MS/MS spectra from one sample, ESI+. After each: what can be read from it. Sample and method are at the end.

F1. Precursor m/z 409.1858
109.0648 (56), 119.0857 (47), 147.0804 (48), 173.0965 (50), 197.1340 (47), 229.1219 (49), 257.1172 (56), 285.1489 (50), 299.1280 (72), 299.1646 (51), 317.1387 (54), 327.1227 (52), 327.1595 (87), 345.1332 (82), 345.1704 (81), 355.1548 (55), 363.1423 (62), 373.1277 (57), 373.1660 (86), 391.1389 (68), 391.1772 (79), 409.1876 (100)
Likely formula C21H28O8 ([M+H]+, ion C21H29O8+). (p = 0.87). Retention time: 5.2 min.
Peaks:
  109.0648 = C7H9O+
  119.0857 = C9H11+
  147.0804 = C10H11O+
  173.0965 = C12H13O+
  229.1219 = C15H17O2+ (C6H12O6 lost)
  257.1172 = C16H17O3+ (C5H12O5 lost)
  285.1489 = C18H21O3+ (C3H8O5 lost)
  299.1280 = C18H19O4+ (C3H10O4 lost)
  299.1646 = C19H23O3+ (C2H6O5 lost)
  317.1387 = C18H21O5+ (C3H8O3 lost)
  327.1227 = C19H19O5+ (C2H10O3 lost)
  327.1595 = C20H23O4+ (CH6O4 lost)
  345.1332 = C19H21O6+ (C2H8O2 lost)
  345.1704 = C20H25O5+ (CH2O2 + H2O lost)
  355.1548 = C21H23O5+ (3 H2O lost)
  373.1660 = C21H25O6+ (2 H2O lost)
  409.1876 = C21H29O8+ precursor

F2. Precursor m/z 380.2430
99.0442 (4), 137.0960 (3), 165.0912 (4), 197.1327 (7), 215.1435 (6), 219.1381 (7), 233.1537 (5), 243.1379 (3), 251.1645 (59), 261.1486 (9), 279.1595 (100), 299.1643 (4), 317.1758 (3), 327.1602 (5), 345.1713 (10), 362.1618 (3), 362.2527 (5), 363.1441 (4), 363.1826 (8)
Ion formula probably C21H34NO5+. The call may need more than this one scan. (p = 0.61). Retention time: 6.4 min.
Peaks:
  99.0442 = C5H7O2+
  165.0912 = C10H13O2+
  197.1327 = C15H17+ (C6H17NO5 lost)
  215.1435 = C15H19O+ (C6H15NO4 lost)
  219.1381 = C14H19O2+ (C7H15NO3 lost)
  233.1537 = C15H21O2+ (C6H13NO3 lost)
  251.1645 = C15H23O3+ (C6H11NO2 lost)
  261.1486 = C16H21O3+ (C5H13NO2 lost)
  279.1595 = C16H23O4+ (C5H11NO lost)

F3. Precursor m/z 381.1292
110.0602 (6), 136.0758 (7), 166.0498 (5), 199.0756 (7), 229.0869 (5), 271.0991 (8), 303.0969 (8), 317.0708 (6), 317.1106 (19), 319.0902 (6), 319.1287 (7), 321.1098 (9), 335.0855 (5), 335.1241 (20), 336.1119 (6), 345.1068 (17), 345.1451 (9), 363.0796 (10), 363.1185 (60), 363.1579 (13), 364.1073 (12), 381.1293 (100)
Ion formula probably C17H21N2O8+. A better scan would help confirm this. (p = 0.89). Retention time: 1.3 min.
Peaks:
  110.0602 = C6H8NO+
  136.0758 = C8H10NO+
  166.0498 = C8H8NO3+
  199.0756 = C13H11O2+ (C4H10N2O6 lost)
  229.0869 = C14H13O3+ (C3H8N2O5 lost)
  303.0969 = C15H15N2O5+ (C2H6O3 lost)
  317.1106 = C13H19NO8+•
  319.1287 = C16H19N2O5+ (CH2O3 lost)
  335.1241 = C16H19N2O6+ (CH2O2 lost)
  363.1185 = C17H19N2O7+ (H2O lost)
  381.1293 = C17H21N2O8+ precursor

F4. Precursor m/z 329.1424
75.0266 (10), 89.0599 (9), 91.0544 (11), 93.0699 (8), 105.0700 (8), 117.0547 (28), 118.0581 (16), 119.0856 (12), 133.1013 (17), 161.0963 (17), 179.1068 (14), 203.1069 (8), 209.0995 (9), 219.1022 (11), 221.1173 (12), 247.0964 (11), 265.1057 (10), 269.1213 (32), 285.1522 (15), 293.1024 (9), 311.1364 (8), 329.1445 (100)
Ranked ion formulas (unconfirmed): C16H25O5S+ (score 0.24, explains 86%). Mass differences fit CO2 to 285.1522, C2H4O2 to 269.1213. Low-mass fragments fit 133.1013 C10H13+, 119.0856 C9H11+, 117.0547 C5H9O3+, 105.0700 C8H9+, 93.0699 C7H9+, 91.0544 C7H7+, 89.0599 C4H9O2+. Commonly read as 91.0544 (benzyl or tropylium), 89.0599 (polyethylene glycol unit), though other structures fit. Retention time: 3.8 min.

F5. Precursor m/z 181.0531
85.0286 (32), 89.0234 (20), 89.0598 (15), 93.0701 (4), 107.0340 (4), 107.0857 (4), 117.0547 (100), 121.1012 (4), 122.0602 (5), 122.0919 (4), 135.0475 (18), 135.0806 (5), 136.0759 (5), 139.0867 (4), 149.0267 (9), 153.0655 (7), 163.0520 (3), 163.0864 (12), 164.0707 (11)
Likely formula C6H12O4S ([M+H]+, ion C6H13O4S+). (p = 0.90). Retention time: 1.0 min.
Peaks:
  85.0286 = C4H5O2+ (C2H8O2S lost)
  89.0234 = C3H5O3+ (C3H8OS lost)
  89.0598 = C4H9O2+ (C2H4O2S lost)
  107.0340 = C3H7O4+ (C3H6S lost)
  117.0547 = C5H9O3+ (CH4OS lost)
  135.0475 = C5H11O2S+ (CH2O2 lost)
  149.0267 = C5H9O3S+ (CH4O lost)

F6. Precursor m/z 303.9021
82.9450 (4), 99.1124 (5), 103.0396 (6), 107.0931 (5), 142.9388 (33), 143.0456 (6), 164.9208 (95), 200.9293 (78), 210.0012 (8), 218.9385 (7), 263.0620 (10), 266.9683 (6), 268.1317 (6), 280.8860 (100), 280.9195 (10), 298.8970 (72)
Likely inorganic or metal-containing ion. (p = 0.80). Retention time: 0.8 min.

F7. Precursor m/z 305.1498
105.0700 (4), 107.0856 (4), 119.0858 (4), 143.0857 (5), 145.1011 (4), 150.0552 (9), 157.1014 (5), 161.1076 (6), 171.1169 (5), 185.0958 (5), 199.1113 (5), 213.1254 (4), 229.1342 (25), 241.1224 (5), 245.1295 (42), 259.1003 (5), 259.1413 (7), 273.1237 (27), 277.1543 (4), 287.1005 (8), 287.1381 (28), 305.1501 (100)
Likely formula C16H20N2O4 ([M+H]+, ion C16H21N2O4+). (p = 0.80). Retention time: 3.9 min.
Peaks:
  105.0700 = C8H9+
  107.0856 = C8H11+ (C8H10N2O4 lost)
  119.0858 = C9H11+ (C7H10N2O4 lost)
  143.0857 = C11H11+ (C5H10N2O4 lost)
  145.1011 = C11H13+ (C5H8N2O4 lost)
  150.0552 = C8H8NO2+ (C8H13NO2 lost)
  157.1014 = C12H13+ (C4H8N2O4 lost)
  161.1076 = C10H13N2+ (C6H8O4 lost)
  171.1169 = C13H15+ (C3H6N2O4 lost)
  185.0958 = C13H13O+ (C3H8N2O3 lost)
  199.1113 = C14H15O+ (C2H6N2O3 lost)
  229.1342 = C14H17N2O+ (C2H4O3 lost)
  245.1295 = C14H17N2O2+ (C2H4O2 lost)
  273.1237 = C15H17N2O3+ (CH4O lost)
  277.1543 = C15H21N2O3+ (CO lost)
  305.1501 = C16H21N2O4+ precursor

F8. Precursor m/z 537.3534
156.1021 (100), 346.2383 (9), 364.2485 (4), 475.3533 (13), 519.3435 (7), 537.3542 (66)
Likely formula C29H48N2O7 ([M+H]+, ion C29H49N2O7+). (p = 0.85). Retention time: 5.1 min.
Peaks:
  156.1021 = C8H14NO2+
  346.2383 = C21H32NO3+ (C8H17NO4 lost)
  364.2485 = C21H34NO4+ (C8H15NO3 lost)
  475.3533 = C28H47N2O4+ (CH2O3 lost)
  519.3435 = C29H47N2O6+ (H2O lost)
  537.3542 = C29H49N2O7+ precursor

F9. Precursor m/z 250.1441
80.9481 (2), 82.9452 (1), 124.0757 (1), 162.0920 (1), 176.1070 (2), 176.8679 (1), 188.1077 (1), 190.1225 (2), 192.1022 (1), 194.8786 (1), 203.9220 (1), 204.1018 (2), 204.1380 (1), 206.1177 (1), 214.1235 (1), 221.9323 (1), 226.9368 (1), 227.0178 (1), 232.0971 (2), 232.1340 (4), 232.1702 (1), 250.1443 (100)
Composition C14H20NO3+; not identified further. A better scan would help confirm this. (p = 0.98). Retention time: 0.7 min.
Peaks:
  124.0757 = C7H10NO+ (C7H10O2 lost)
  162.0920 = C10H12NO+ (C4H8O2 lost)
  176.1070 = C11H14NO+ (C3H6O2 lost)
  188.1077 = C12H14NO+ (C2H6O2 lost)
  190.1225 = C12H16NO+ (C2H4O2 lost)
  192.1022 = C11H14NO2+ (C3H6O lost)
  204.1018 = C12H14NO2+ (C2H6O lost)
  204.1380 = C13H18NO+ (CH2O2 lost)
  206.1177 = C12H16NO2+ (C2H4O lost)
  214.1235 = C14H16NO+ (2 H2O lost)
  232.1340 = C14H18NO2+ (H2O lost)
  250.1443 = C14H20NO3+ precursor

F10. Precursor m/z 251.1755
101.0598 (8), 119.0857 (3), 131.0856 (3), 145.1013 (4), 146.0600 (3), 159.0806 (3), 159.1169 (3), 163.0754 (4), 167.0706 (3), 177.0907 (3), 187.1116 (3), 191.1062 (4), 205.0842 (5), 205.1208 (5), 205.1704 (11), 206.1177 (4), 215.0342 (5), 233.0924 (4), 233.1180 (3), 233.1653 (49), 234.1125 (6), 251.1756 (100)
Composition C14H23N2O2+; not identified further. A better scan would help confirm this. (p = 0.91). Retention time: 4.2 min.
Peaks:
  101.0598 = C5H9O2+ (C9H14N2 lost)
  119.0857 = C9H11+ (C5H12N2O2 lost)
  131.0856 = C10H11+ (C4H12N2O2 lost)
  145.1013 = C11H13+ (C3H10N2O2 lost)
  159.0806 = C11H11O+ (C3H12N2O lost)
  159.1169 = C12H15+ (C2H8N2O2 lost)
  163.0754 = C10H11O2+ (C4H12N2 lost)
  177.0907 = C11H13O2+ (C3H10N2 lost)
  187.1116 = C13H15O+ (CH8N2O lost)
  191.1062 = C12H15O2+ (C2H8N2 lost)
  205.1704 = C13H21N2+ (CH2O2 lost)
  206.1177 = C12H16NO2+ (C2H7N lost)
  233.1653 = C14H21N2O+ (H2O lost)
  251.1756 = C14H23N2O2+ precursor

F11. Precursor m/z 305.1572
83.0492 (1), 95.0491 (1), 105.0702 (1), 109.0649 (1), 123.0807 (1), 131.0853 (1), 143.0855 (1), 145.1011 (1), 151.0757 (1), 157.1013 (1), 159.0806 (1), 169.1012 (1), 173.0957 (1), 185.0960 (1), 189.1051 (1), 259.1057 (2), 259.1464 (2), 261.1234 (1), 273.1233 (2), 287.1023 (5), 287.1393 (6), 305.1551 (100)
Low-mass fragments fit 169.1012 C13H13+, 157.1013 C12H13+, 151.0757 C9H11O2+, 145.1011 C11H13+, 143.0855 C11H11+, 131.0853 C10H11+, 123.0807 C8H11O+, 109.0649 C7H9O+, 105.0702 C8H9+, 95.0491 C6H7O+, 83.0492 C5H7O+. Retention time: 3.0 min.

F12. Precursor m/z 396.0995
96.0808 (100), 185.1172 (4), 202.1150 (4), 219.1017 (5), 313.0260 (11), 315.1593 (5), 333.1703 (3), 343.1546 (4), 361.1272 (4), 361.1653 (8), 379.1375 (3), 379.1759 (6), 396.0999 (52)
Ranked ion formulas (unconfirmed): C21H19NO5P+ (score 0.66, explains 51%). If C21H19NO5P+: fragment formulas: 313.0260 C16H10O5P+, 96.0808 C6H10N+. Retention time: 5.7 min.

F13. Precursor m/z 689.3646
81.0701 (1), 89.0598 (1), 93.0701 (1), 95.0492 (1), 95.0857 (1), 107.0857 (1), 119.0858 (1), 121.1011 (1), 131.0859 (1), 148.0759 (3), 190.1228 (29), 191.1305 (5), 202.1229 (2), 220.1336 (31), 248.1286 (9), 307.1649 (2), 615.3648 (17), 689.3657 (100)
Ranked ion formulas (unconfirmed): C36H53N2O11+ (score 0.24, explains 100%). Mass differences fit C2H2O3 to 615.3648. Retention time: 6.0 min.

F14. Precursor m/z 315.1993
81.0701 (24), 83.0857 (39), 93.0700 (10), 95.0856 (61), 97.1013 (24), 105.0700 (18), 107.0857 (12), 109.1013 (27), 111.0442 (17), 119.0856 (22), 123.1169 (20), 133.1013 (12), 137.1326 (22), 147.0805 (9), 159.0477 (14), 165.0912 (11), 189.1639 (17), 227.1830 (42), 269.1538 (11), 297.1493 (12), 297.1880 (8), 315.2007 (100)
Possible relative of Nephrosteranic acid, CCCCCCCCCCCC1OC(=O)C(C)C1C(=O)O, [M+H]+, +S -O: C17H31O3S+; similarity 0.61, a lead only. Ranked ion formulas (unconfirmed): C17H31O3S+ (score 0.50, explains 92%). If C17H31O3S+: main product ions: 297.1880 C17H29O2S+, 227.1830 C14H27S+, 189.1639 C14H21+, 165.0912 C10H13O2+, 159.0477 C7H11O2S+, 147.0805 C10H11O+, 137.1326 C10H17+, 133.1013 C10H13+, 123.1169 C9H15+, 119.0856 C9H11+, 111.0442 C6H7O2+, 109.1013 C8H13+, 107.0857 C8H11+, 105.0700 C8H9+, 97.1013 C7H13+, 95.0856 C7H11+, 93.0700 C7H9+, 83.0857 C6H11+, 81.0701 C6H9+. Mass differences fit H2O to 297.1880. Retention time: 5.9 min.

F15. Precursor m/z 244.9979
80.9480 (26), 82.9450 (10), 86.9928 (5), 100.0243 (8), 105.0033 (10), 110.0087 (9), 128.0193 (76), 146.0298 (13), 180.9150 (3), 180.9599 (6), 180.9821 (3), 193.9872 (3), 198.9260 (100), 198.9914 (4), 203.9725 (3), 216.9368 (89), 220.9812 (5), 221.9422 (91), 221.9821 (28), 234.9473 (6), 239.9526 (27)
Likely inorganic or metal-containing ion. (p = 0.80). Retention time: 0.6 min.

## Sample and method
Source given for the study: environmental samples
MS platform: Q Exactive
Material: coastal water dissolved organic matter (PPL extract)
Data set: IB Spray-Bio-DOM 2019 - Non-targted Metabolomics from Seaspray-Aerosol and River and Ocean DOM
